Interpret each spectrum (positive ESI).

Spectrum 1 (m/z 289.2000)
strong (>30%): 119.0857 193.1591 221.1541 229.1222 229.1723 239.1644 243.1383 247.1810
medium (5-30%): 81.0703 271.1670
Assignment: Likely formula C15H28O5 ([M+H]+, ion C15H29O5+). A better scan would help confirm this. Estimated probability 0.87. Retention time: 431 s.
Peaks:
  239.1644 C14H23O3+ (CH6O2 lost)
  221.1541 C14H21O2+ (CH8O3 lost)
  193.1591 C13H21O+ (C2H8O4 lost)
  119.0857 C9H11+
  81.0703 C6H9+

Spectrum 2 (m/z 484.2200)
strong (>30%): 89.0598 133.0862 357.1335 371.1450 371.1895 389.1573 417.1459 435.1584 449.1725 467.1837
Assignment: Composition C23H34NO10+; not identified further. A better scan would help confirm this. Estimated probability 0.95. Retention time: 436 s.
Peaks:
  357.1335 C20H21O6+
  133.0862 C6H13O3+
  89.0598 C4H9O2+

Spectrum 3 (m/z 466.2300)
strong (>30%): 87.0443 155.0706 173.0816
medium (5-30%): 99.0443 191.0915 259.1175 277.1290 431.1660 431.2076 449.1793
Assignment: Likely formula C20H32O11 ([M+NH4]+, ion C20H36NO11+). A better scan would help confirm this. Estimated probability 0.73. Retention time: 434 s.
Peaks:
  277.1290 C12H21O7+
  259.1175 C12H19O6+
  191.0915 C8H15O5+
  173.0816 C8H13O4+
  155.0706 C8H11O3+
  99.0443 C5H7O2+
  87.0443 C4H7O2+
Possible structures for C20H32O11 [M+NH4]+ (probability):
  21% CC(O)CC(=O)OC(C)CC(=O)OC(C)CC(=O)OC(C)CC(=O)OC(C)CC(=O)O
  79% none of these

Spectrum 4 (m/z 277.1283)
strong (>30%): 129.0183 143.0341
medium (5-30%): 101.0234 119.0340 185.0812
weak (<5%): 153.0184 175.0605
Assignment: Tentatively CCCCOC(=O)CC(O)(CC(=O)OC)C(=O)OC (C12H20O7, [M+H]+). Likely class: Carboxylic acids and derivatives. Estimated probability 0.50. Retention time: 436 s.
Peaks:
  185.0812 C9H13O4+ (C3H8O3 lost)
  143.0341 C6H7O4+
  129.0183 C5H5O4+
  119.0340 C4H7O4+
  101.0234 C4H5O3+
Possible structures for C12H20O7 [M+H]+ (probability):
  50% CCCCOC(=O)CC(O)(CC(=O)OC)C(=O)OC
  50% none of these

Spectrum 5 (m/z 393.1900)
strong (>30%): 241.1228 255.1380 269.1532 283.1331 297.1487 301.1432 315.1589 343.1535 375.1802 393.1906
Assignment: Likely formula C21H28O7 ([M+H]+, ion C21H29O7+). Estimated probability 0.86. Retention time: 438 s.
Peaks:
  393.1906 precursor
  375.1802 C21H27O6+ (H2O lost)
  343.1535 C20H23O5+ (CH6O2 lost)
  315.1589 C19H23O4+ (C2H6O3 lost)
  301.1432 C18H21O4+ (C3H8O3 lost)
  297.1487 C19H21O3+ (C2H8O4 lost)
  283.1331 C18H19O3+
  269.1532 C18H21O2+
  255.1380 C17H19O2+
  241.1228 C16H17O2+

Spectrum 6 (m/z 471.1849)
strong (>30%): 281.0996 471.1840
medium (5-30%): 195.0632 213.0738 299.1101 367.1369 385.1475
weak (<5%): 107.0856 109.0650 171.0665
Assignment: [M+Na]+ of C20H32O11, probably CC(O)CC(=O)OC(C)CC(=O)OC(C)CC(=O)OC(C)CC(=O)OC(C)CC(=O)O. Likely class: Carboxylic acids and derivatives. Estimated probability 0.76. Retention time: 433 s.
Peaks:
  471.1840 precursor
  385.1475 C16H26NaO9+ (C4H6O2 lost)
  367.1369 C16H24NaO8+
  299.1101 C12H20NaO7+
  281.0996 C12H18NaO6+
  213.0738 C8H14NaO5+
  195.0632 C8H12NaO4+
  109.0650 C7H9O+
  107.0856 C8H11+
Possible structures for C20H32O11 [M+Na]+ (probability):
  76% CC(O)CC(=O)OC(C)CC(=O)OC(C)CC(=O)OC(C)CC(=O)OC(C)CC(=O)O
  24% none of these

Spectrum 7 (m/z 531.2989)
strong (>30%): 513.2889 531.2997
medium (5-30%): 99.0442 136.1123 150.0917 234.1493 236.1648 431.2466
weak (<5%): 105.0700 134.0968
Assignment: Precursor loses H2O to 513.2889. Small ions: 150.0917 C9H12NO+, 136.1123 C9H14N+, 134.0968 C9H12N+, 105.0700 C8H9+, 99.0442 C5H7O2+. Ranked ion formulas (unconfirmed): C30H44ClN2O4+, score 0.15. Retention time: 439 s.

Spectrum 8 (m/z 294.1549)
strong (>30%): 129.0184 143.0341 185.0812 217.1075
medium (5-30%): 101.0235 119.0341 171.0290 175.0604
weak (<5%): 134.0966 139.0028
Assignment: Tentatively CCCCOC(=O)CC(O)(CC(=O)OC)C(=O)OC (C12H20O7, [M+NH4]+). Likely class: Carboxylic acids and derivatives. Estimated probability 0.64. Retention time: 431 s.
Peaks:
  217.1075 C10H17O5+ (C2H7NO2 lost)
  185.0812 C9H13O4+
  175.0604 C7H11O5+
  143.0341 C6H7O4+
  129.0184 C5H5O4+
  119.0341 C4H7O4+
  101.0235 C4H5O3+
Possible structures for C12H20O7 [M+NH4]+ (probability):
  64% CCCCOC(=O)CC(O)(CC(=O)OC)C(=O)OC
  36% none of these

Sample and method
Source given for the study: Coral reef
Preparation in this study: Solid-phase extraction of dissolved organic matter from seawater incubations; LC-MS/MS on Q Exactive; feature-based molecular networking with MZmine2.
Sample: material: seawater exudate (dissolved organic matter); setting: coral reef, Mo'orea (mesocosm incubation)
Study: IIN - Coral Reef Metabolites Moorea
Accession: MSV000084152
